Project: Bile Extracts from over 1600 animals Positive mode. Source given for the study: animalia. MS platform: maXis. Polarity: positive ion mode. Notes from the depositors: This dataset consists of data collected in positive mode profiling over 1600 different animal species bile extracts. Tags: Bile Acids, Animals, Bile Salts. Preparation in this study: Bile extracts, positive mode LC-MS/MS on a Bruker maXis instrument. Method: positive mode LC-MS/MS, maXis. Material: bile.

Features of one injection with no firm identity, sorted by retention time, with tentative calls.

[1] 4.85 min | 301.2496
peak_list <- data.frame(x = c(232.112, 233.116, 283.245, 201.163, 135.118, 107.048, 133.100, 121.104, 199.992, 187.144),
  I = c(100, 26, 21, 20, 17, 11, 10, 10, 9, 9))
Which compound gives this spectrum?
Ion formula probably C21H33O+. This scan alone may not settle the call. Some main peaks are unassigned, so the spectrum may be mixed.

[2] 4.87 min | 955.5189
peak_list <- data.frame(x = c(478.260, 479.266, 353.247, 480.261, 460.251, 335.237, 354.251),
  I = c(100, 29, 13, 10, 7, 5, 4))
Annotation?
C52H79N2O10S2+; most likely C26H39NO5S as [2M+H]+. No structure assigned. Class: Steroids and steroid derivatives. This ion alone may not settle the call.

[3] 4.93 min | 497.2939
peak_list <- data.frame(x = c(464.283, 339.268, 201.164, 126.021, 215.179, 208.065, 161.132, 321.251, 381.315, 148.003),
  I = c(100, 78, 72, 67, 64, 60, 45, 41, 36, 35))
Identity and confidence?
Ion formula probably C27H45O6S+. Class: Steroids and steroid derivatives. This scan alone may not settle the call.
Peak assignments: m/z 381.315 C24H45OS+; m/z 215.179 C16H23+; m/z 201.164 C15H21+; m/z 161.132 C12H17+

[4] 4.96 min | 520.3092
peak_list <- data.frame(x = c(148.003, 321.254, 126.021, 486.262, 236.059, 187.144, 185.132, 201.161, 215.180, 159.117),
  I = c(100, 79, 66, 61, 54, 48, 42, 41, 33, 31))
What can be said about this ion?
Ion formula probably C29H46NO5S+. This scan alone may not settle the call.
Ranked candidates for C29H49NO7S [M+H-2H2O]+: CC(C(=O)CCC(C)C1CCC2C3C(O)CC4CC(O)CCC4(C)C3CCC12C)C(=O)NCCS(=O)(=O)O (in silico), p=0.11; not listed, p=0.89
Peak assignments: m/z 486.262 C28H40NO4S+ (CH6O lost); m/z 321.254 C24H33+; m/z 236.059 C8H14NO5S+; m/z 185.132 C14H17+; m/z 159.117 C12H15+; m/z 126.021 C2H8NO3S+

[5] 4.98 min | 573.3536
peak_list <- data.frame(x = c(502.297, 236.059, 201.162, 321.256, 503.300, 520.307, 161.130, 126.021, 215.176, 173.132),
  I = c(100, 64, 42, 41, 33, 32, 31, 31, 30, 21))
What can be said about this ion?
C29H53N2O7S+; most likely C29H49NO7S as [M+NH4]+. No structure assigned. Class: Steroids and steroid derivatives.
Ranked candidates for C29H49NO7S [M+NH4]+: CC(C(=O)CCC(C)C1CCC2C3C(O)CC4CC(O)CCC4(C)C3CCC12C)C(=O)NCCS(=O)(=O)O (in silico), p=0.15; not listed, p=0.85
Peak assignments: m/z 520.307 C29H46NO5S+ (2 H2O + NH3 lost); m/z 502.297 C29H44NO4S+ (H9NO3 lost); m/z 321.256 C16H37N2O2S+; m/z 236.059 C8H14NO5S+; m/z 215.176 C11H23N2O2+; m/z 201.162 C15H21+; m/z 173.132 C13H17+; m/z 161.130 C12H17+; m/z 126.021 C2H8NO3S+

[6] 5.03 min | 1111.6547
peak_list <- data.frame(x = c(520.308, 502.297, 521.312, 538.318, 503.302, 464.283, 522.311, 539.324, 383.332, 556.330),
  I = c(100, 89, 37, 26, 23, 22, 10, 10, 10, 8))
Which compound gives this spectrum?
Ion formula probably C58H99N2O14S2+. Some main peaks are unassigned, so the spectrum may be mixed.

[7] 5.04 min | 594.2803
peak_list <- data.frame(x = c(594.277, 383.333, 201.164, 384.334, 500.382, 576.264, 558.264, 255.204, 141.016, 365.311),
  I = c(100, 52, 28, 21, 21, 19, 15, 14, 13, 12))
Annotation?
No confident match or formula.

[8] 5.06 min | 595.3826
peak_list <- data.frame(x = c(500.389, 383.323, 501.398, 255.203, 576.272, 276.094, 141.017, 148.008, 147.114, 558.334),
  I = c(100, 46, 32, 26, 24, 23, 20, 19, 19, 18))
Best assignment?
Ion formula probably C33H55O9+. This scan alone may not settle the call.

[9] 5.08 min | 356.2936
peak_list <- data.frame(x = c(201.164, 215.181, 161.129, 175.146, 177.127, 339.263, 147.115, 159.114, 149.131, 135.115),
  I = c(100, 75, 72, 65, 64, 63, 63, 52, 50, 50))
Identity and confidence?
Ion formula probably C24H38NO+.
Ranked candidates for C24H41NO3 [M+H-2H2O]+: CC(CCC(N)=O)C1CCC2C3C(O)CC4CC(O)CCC4(C)C3CCC12C, p=0.23; CC(CCC(N)=O)C1CCC2C3CC(O)C4CC(O)CCC4(C)C3CCC12C (in silico), p=0.07; not listed, p=0.70
Peak assignments: m/z 201.164 C15H21+; m/z 177.127 C12H17O+; m/z 175.146 C13H19+; m/z 149.131 C11H17+; m/z 147.115 C11H15+; m/z 135.115 C10H15+

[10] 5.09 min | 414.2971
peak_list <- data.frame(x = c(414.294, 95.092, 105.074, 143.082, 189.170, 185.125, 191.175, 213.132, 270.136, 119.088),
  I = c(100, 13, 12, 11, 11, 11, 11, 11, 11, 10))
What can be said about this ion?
Ion formula C26H40NO3+; adduct and structure open. This scan alone may not settle the call.

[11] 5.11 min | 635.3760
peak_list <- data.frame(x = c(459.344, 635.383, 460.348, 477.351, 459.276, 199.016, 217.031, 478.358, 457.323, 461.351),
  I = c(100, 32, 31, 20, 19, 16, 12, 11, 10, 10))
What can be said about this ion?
C33H56NaO10+; most likely C33H56O10 as [M+Na]+. No structure assigned. Class: Steroids and steroid derivatives.
Ranked candidates for C33H56O10 [M+Na]+: cholestane-3,7,12,25-tetrol-3-glucuronide, CC(CCCC(C)(C)O)C1CCC2C3C(O)CC4CC(OC5OC(C(=O)O)C(O)C(O)C5O)CCC4(C)C3CC(O)C12C, p=0.17; CC(C)CC(CC(C)C1CCC2C3C(O)CC4CC(O)CCC4(C)C3CC(O)C12C)OC1OC(C(=O)O)C(O)C(O)C1O, p=0.03; not listed, p=0.80
Peak assignments: m/z 459.344 C27H48NaO4+; m/z 457.323 C27H46NaO4+; m/z 217.031 C6H10NaO7+

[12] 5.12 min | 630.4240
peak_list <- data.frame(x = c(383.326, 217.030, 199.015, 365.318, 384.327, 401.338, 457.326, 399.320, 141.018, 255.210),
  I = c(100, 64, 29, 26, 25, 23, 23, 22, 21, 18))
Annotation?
Ion formula probably C33H60NO10+. This ion alone may not settle the call.

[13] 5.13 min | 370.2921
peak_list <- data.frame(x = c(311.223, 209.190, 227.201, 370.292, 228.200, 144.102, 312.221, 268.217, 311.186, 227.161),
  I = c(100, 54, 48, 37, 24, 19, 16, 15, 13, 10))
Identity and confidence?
Ion formula probably C21H40NO4+.
Peak assignments: m/z 370.292 precursor; m/z 311.223 C18H31O4+ (C3H9N lost); m/z 227.201 C14H27O2+; m/z 209.190 C14H25O+; m/z 144.102 C7H14NO2+

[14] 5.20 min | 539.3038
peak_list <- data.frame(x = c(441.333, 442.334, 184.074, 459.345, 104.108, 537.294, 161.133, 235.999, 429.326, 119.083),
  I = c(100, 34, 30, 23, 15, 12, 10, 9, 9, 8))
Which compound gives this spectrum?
Ion formula probably C27H48NaO7S+. This scan alone may not settle the call.
Peak assignments: m/z 459.345 C27H48NaO4+ (SO3 lost); m/z 441.333 C27H46NaO3+ (H2O4S lost); m/z 161.133 C12H17+

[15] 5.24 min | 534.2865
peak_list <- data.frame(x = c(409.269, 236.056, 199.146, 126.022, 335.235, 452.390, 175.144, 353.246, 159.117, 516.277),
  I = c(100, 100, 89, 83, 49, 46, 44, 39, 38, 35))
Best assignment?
Ion formula probably C27H45NNaO6S+. This scan alone may not settle the call.
Peak assignments: m/z 516.277 C27H43NNaO5S+ (H2O lost); m/z 409.269 C25H38NaO3+; m/z 159.117 C12H15+; m/z 126.022 C2H8NO3S+

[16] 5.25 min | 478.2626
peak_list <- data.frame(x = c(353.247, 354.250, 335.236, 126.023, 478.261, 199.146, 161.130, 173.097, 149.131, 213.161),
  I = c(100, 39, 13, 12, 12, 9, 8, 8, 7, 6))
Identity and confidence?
C26H40NO5S+; most likely C26H39NO5S as [M+H]+. No structure assigned. Class: Steroids and steroid derivatives.
Peak assignments: m/z 478.261 precursor; m/z 335.236 C24H31O+; m/z 213.161 C16H21+; m/z 199.146 C15H19+; m/z 173.097 C9H17OS+; m/z 149.131 C11H17+; m/z 126.023 C2H8NO3S+

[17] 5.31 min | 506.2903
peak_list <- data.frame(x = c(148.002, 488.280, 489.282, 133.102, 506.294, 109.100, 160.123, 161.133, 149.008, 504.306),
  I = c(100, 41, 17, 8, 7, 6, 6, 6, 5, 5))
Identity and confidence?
Likely Taurolithocholic acid, CC(CCC(=O)NCCS(=O)(=O)O)C1CCC2C3CCC4CC(O)CCC4(C)C3CCC12C or a close isomer (C26H45NO5S, [M+Na]+).
Ranked candidates for C26H45NO5S [M+Na]+: CC(CCC(=O)NCCS(=O)(=O)O)C1CCC2C3C(O)CC4CCCCC4(C)C3CCC12C, p=0.10; Taurolithocholic acid, CC(CCC(=O)NCCS(=O)(=O)O)C1CCC2C3CCC4CC(O)CCC4(C)C3CCC12C, p=0.07; not listed, p=0.83
Peak assignments: m/z 506.294 precursor; m/z 488.280 C26H43NNaO4S+ (H2O lost); m/z 161.133 C12H17+; m/z 133.102 C10H13+

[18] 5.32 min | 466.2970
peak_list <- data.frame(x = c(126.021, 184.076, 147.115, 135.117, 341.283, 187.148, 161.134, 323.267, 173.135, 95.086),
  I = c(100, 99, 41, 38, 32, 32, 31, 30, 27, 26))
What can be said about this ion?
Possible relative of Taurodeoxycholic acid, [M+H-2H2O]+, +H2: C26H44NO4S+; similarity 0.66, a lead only. Formula candidates: C26H44NO4S+ (score 0.69, explains 91%). Under C26H44NO4S+: fragment formulas: 187.148 C14H19+, 184.076 C12H10NO+, 173.135 C10H21S+, 161.134 C9H21S+, 147.115 C11H15+, 135.117 C10H15+, 126.021 C2H8NO3S+, 95.086 C7H11+.

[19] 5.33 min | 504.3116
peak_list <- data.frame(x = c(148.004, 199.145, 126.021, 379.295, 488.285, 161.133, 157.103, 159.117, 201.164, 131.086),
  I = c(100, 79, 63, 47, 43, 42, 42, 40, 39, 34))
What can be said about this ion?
Ion formula probably C29H46NO4S+. May be an in-source fragment.
Peak assignments: m/z 488.285 C28H42NO4S+ (CH4 lost); m/z 379.295 C27H39O+; m/z 161.133 C12H17+; m/z 159.117 C12H15+; m/z 157.103 C9H17S+; m/z 131.086 C10H11+; m/z 126.021 C2H8NO3S+

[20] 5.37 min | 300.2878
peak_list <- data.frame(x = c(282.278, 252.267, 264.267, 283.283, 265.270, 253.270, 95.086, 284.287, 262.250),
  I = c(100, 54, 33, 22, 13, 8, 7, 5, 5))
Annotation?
C18H38NO2+; most likely C18H37NO2 as [M+H]+. No structure assigned. This scan alone may not settle the call.
Peak assignments: m/z 282.278 C18H36NO+ (H2O lost); m/z 264.267 C18H34N+ (2 H2O lost); m/z 252.267 C17H34N+ (CH4O2 lost); m/z 95.086 C7H11+

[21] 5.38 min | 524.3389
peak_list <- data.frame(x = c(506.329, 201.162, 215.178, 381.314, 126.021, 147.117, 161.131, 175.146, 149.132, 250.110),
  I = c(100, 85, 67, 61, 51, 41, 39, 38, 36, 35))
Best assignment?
Tentatively 3alpha,7alpha-dihydroxy-5beta-cholestan-26-oyl taurine, CC(CCCC(C)C1CCC2C3C(O)CC4CC(O)CCC4(C)C3CCC12C)C(=O)NCCS(=O)(=O)O or a related isomer (C29H51NO6S, [M+H-H2O]+). Class: Steroids and steroid derivatives.
Ranked candidates for C29H51NO6S [M+H-H2O]+: 3alpha,7alpha-dihydroxy-5beta-cholestan-26-oyl taurine, CC(CCCC(C)C1CCC2C3C(O)CC4CC(O)CCC4(C)C3CCC12C)C(=O)NCCS(=O)(=O)O, p=0.41; not listed, p=0.59
Peak assignments: m/z 506.329 C29H48NO4S+ (H2O lost); m/z 250.110 C10H20NO4S+; m/z 215.178 C16H23+; m/z 201.162 C15H21+; m/z 175.146 C13H19+; m/z 161.131 C12H17+; m/z 149.132 C11H17+; m/z 147.117 C11H15+; m/z 126.021 C2H8NO3S+

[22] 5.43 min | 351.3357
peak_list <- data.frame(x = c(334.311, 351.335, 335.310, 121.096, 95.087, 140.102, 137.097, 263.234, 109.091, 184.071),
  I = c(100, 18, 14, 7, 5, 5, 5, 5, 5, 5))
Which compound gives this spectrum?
Tentatively the lipid FA 18:2 amide of putrescine (C22H42N2O, [M+H]+).
Peak assignments: m/z 351.335 precursor; m/z 334.311 C22H40NO+ (NH3 lost); m/z 263.234 C18H31O+ (C4H12N2 lost); m/z 137.097 C9H13O+

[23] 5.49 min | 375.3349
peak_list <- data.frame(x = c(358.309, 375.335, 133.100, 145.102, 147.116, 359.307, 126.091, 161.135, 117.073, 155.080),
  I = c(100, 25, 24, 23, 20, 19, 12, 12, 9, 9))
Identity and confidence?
Tentatively the lipid FA 20:4 amide of putrescine (C24H42N2O, [M+H]+).
Peak assignments: m/z 375.335 precursor; m/z 359.307 C23H39N2O+ (CH4 lost); m/z 358.309 C24H40NO+ (NH3 lost); m/z 147.116 C11H15+; m/z 145.102 C11H13+; m/z 133.100 C10H13+; m/z 126.091 C7H12NO+

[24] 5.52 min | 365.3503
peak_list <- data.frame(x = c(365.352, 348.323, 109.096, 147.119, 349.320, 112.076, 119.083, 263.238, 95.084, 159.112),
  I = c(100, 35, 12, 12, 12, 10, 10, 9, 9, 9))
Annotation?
C23H45N2O+; most likely C23H44N2O as [M+H]+. No structure assigned.

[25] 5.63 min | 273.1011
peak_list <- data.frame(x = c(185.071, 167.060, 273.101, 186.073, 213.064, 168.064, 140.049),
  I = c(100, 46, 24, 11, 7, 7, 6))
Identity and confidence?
Tentatively phenyl(9H-pyrido[3,4-b]indol-1-yl)methanone, O=C(c1ccccc1)c1nccc2c1[nH]c1ccccc12 (C18H12N2O, [M+H]+).
Ranked candidates for C18H12N2O [M+H]+: phenyl(9H-pyrido[3,4-b]indol-1-yl)methanone, O=C(c1ccccc1)c1nccc2c1[nH]c1ccccc12, p=0.70; not listed, p=0.30
Peak assignments: m/z 273.101 precursor; m/z 185.071 C11H9N2O+ (C7H4 lost); m/z 167.060 C11H7N2+; m/z 140.049 C10H6N+

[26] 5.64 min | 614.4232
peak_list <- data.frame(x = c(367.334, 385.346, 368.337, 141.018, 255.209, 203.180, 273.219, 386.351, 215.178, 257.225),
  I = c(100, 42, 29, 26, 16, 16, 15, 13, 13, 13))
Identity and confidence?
C33H60NO9+; most likely C33H56O9 as [M+NH4]+. No structure assigned. Class: Steroids and steroid derivatives.
Peak assignments: m/z 385.346 C27H45O+; m/z 273.219 C19H29O+; m/z 257.225 C19H29+; m/z 255.209 C19H27+; m/z 215.178 C16H23+; m/z 203.180 C15H23+; m/z 141.018 C6H5O4+

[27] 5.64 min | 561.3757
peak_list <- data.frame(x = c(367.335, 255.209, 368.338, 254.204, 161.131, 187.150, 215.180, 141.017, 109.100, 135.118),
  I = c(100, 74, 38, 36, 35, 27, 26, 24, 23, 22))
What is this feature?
Ion formula probably C33H53O7+.
Ranked candidates for C33H52O7 [M+H]+: Vitamin D3 glucosiduronate, C=C1CCC(OC2OC(C(=O)O)C(O)C(O)C2O)CC1=CC=C1CCCC2(C)C1CCC2C(C)CCCC(C)C, p=0.29; not listed, p=0.71
Peak assignments: m/z 367.335 C27H43+; m/z 255.209 C19H27+; m/z 215.180 C16H23+; m/z 161.131 C12H17+; m/z 141.017 C6H5O4+; m/z 109.100 C8H13+

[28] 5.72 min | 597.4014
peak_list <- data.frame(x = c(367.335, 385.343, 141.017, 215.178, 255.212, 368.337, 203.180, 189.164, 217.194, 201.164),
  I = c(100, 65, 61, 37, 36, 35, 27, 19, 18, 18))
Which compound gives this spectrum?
C33H57O9+; most likely C33H56O9 as [M+H]+. No structure assigned. Class: Steroids and steroid derivatives.
Peak assignments: m/z 385.343 C27H45O+; m/z 367.335 C27H43+; m/z 217.194 C16H25+; m/z 215.178 C16H23+; m/z 203.180 C15H23+; m/z 201.164 C15H21+; m/z 189.164 C14H21+; m/z 141.017 C6H5O4+

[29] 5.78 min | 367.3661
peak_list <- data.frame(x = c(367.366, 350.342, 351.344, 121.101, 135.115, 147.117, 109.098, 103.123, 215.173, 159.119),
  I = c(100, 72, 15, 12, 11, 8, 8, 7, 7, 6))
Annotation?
Likely the lipid FA 19:1 amide of putrescine (C23H46N2O, [M+H]+).
Peak assignments: m/z 367.366 precursor; m/z 350.342 C23H44NO+ (NH3 lost); m/z 147.117 C11H15+; m/z 121.101 C9H13+; m/z 103.123 C5H15N2+

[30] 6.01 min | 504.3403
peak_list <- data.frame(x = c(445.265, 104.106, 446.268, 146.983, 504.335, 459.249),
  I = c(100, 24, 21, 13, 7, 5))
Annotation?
Tentatively the lipid LPC O-16:0 (C24H52NO6P, [M+Na]+).
Peak assignments: m/z 504.335 precursor; m/z 445.265 C21H43NaO6P+ (C3H9N lost); m/z 104.106 C5H14NO+

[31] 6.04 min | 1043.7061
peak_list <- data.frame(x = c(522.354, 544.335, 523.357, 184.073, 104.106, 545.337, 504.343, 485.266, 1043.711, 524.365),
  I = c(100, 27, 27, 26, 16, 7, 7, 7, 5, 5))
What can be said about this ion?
Ion formula C52H105N2O14P2+; adduct and structure open. Some main peaks are unassigned, so the spectrum may be mixed.

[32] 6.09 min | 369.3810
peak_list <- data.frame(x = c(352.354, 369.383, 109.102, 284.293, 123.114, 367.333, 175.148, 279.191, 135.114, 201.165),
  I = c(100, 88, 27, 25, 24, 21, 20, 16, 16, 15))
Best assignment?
Ion formula probably C23H49N2O+.
Peak assignments: m/z 369.383 precursor; m/z 352.354 C23H46NO+ (NH3 lost); m/z 284.293 C18H38NO+ (C5H11N lost); m/z 175.148 C13H19+; m/z 109.102 C8H13+

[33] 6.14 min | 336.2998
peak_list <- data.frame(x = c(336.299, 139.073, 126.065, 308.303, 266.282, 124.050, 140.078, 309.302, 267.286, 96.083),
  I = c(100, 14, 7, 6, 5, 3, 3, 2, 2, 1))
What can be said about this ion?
C20H38N3O+; most likely C20H37N3O as [M+H]+. No structure assigned.
Peak assignments: m/z 336.299 precursor; m/z 308.303 C19H38N3+ (CO lost); m/z 266.282 C18H36N+ (C2H2N2O lost); m/z 126.065 C5H8N3O+; m/z 124.050 C5H6N3O+

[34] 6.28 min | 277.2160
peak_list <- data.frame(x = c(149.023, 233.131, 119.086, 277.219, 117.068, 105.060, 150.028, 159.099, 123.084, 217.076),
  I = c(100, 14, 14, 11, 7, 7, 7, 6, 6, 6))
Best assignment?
Ion formula C18H29O2+; adduct and structure open. This scan alone may not settle the call. Some main peaks are unassigned, so the spectrum may be mixed.
